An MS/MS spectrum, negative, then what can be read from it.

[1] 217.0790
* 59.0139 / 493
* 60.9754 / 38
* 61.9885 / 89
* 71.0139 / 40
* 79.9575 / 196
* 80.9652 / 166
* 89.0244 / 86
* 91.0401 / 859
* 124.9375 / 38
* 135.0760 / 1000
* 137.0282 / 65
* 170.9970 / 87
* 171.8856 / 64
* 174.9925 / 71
Small ions: 91.0401 C3H7O3-, 89.0244 C3H5O3-, 59.0139 C2H3O2-. No formula scored well. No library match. RT = 1.1 min Collision energy 77.

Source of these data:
Organism or sample type: Mus musculus
Instrument: Thermo orbitrap exploris 240
Preparation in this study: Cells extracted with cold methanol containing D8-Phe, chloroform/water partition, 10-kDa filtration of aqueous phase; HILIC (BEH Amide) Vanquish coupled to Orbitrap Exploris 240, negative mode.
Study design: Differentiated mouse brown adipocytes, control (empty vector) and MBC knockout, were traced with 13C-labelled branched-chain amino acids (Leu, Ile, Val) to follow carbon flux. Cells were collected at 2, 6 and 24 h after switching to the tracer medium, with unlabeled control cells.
Genotype: MBC knockout
Material: differentiated brown adipocytes
Time: 6 h
Treatment: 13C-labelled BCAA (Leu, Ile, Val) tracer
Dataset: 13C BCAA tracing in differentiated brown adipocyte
